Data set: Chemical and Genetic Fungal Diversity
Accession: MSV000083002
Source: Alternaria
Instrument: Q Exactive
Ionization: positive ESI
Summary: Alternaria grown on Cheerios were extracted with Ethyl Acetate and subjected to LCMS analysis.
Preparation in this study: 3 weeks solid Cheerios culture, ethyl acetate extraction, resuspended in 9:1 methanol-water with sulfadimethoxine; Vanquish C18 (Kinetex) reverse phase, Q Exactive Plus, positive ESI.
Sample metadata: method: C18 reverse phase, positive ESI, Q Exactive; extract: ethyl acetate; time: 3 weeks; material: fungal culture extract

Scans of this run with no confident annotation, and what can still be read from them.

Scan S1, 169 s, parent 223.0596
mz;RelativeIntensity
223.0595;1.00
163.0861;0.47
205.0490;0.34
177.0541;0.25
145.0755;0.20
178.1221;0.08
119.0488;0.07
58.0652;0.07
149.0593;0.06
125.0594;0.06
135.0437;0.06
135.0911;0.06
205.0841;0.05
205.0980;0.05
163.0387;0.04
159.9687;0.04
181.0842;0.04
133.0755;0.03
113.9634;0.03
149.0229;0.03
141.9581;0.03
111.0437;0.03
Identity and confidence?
Likely formula C11H10O5 ([M+H]+, ion C11H11O5+).

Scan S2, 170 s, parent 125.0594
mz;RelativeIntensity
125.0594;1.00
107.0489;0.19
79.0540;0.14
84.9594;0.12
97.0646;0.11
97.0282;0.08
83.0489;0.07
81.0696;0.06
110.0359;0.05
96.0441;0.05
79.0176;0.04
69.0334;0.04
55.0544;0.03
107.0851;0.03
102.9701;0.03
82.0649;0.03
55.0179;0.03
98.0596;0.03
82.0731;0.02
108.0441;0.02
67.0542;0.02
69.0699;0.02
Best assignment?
Likely formula C7H8O2 ([M+H]+, ion C7H9O2+).
Peaks: 55.0179 C3H3O+ (C4H6O lost); 55.0544 C4H7+ (C3H2O2 lost); 67.0542 C5H7+ (C2H2O2 lost); 69.0334 C4H5O+ (C3H4O lost); 69.0699 C5H9+ (C2O2 lost); 79.0176 C5H3O+ (C2H6O lost); 79.0540 C6H7+ (CH2O2 lost); 81.0696 C6H9+ (CO2 lost); 83.0489 C5H7O+ (C2H2O lost); 97.0282 C5H5O2+ (C2H4 lost); 97.0646 C6H9O+ (CO lost); 107.0489 C7H7O+ (H2O lost); 110.0359 C6H6O2+•; 125.0594 precursor

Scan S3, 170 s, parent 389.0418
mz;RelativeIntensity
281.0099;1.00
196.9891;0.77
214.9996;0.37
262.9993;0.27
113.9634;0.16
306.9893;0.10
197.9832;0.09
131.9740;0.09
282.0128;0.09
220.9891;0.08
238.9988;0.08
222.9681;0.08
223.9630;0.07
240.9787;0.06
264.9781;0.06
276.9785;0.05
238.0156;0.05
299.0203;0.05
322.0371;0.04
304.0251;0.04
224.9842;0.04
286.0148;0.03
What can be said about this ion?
Reads as iron adduct ion (FeC16H17N2O6+).

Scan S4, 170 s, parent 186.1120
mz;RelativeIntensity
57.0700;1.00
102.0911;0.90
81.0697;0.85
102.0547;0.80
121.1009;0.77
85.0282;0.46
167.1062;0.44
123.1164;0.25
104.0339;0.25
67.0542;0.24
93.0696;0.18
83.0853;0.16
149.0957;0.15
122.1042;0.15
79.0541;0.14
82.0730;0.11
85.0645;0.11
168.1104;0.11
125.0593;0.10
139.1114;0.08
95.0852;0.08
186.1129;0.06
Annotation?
Likely formula C9H15NO3 ([M+H]+, ion C9H16NO3+).
Peaks: 57.0700 C4H9+; 67.0542 C5H7+; 79.0541 C6H7+; 81.0697 C6H9+; 83.0853 C6H11+; 85.0282 C4H5O2+; 85.0645 C5H9O+; 93.0696 C7H9+ (C2H7NO3 lost); 95.0852 C7H11+ (C2H5NO3 lost); 102.0547 C4H8NO2+ (C5H8O lost); 102.0911 C5H12NO+ (C4H4O2 lost); 104.0339 C3H6NO3+ (C6H10 lost); 125.0593 C7H9O2+ (C2H7NO lost); 186.1129 precursor
Possible structures for C9H15NO3 [M+H]+ (probability): CC(=O)CC(=O)NC(=O)CC(C)C (in silico) (7%); 2-methyl-N-(3-oxobutanoyl)butanamide, CCC(C)C(=O)NC(=O)CC(C)=O (6%); N-(3-oxobutanoyl)pentanamide, CCCCC(=O)NC(=O)CC(C)=O (4%); other (83%)

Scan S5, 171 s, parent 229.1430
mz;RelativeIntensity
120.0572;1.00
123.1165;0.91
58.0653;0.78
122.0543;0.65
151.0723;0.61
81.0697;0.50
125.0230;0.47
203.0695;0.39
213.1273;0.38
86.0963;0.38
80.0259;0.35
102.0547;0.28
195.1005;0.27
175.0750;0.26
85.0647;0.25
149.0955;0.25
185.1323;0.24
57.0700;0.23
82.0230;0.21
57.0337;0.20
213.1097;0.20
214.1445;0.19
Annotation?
Low-mass fragments fit 123.1165 C9H15+, 86.0963 C5H12N+, 85.0647 C5H9O+, 81.0697 C6H9+, 58.0653 C3H8N+, 57.0700 C4H9+, 57.0337 C3H5O+.

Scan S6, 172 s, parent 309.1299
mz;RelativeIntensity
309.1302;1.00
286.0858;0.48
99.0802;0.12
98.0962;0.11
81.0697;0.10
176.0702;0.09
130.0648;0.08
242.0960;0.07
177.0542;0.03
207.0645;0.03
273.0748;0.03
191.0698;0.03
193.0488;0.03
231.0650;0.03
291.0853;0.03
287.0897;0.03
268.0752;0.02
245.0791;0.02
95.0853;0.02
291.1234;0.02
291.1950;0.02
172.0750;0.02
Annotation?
Tentative composition C14H22NaO6+. This ion alone may not settle the call.

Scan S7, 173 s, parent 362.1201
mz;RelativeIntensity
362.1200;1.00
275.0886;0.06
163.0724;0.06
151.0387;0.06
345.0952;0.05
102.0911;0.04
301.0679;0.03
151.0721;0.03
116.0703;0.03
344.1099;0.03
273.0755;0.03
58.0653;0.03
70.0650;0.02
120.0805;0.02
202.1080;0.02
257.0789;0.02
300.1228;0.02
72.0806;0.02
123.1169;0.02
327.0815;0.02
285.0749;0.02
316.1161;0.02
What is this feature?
Mass differences fit H2O to 344.1099. Tentative formulas, best first: C16H21NNaO7+ (77% of fragment height). The first would be C16H21NO7 as [M+Na]+. Under C16H21NNaO7+: fragment formulas: 344.1099 C16H19NNaO6+, 301.0679 C14H14NaO6+, 285.0749 C16H13O5+, 275.0886 C13H16NaO5+, 273.0755 C15H13O5+, 163.0724 C8H12NaO2+, 151.0721 C7H12NaO2+, 151.0387 C8H7O3+, 123.1169 C9H15+, 120.0805 C8H10N+, 116.0703 C5H10NO2+, 102.0911 C5H12NO+, 72.0806 C4H10N+, 70.0650 C4H8N+, 58.0653 C3H8N+.

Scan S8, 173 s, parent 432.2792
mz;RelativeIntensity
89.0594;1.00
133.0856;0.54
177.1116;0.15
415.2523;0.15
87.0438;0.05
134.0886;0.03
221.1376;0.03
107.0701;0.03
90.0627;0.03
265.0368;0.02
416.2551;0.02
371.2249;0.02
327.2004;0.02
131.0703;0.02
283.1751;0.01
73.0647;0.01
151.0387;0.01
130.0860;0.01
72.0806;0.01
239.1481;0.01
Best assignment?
Likely Nonaethylene glycol, OCCOCCOCCOCCOCCOCCOCCOCCOCCO (C18H38O10, [M+NH4]+). Likely class: Organooxygen compounds.
Peaks: 87.0438 C4H7O2+; 89.0594 C4H9O2+; 133.0856 C6H13O3+; 177.1116 C8H17O4+; 415.2523 C18H39O10+ (NH3 lost)
Possible structures for C18H38O10 [M+NH4]+ (probability): Nonaethylene glycol, OCCOCCOCCOCCOCCOCCOCCOCCOCCO (88%); other (12%)
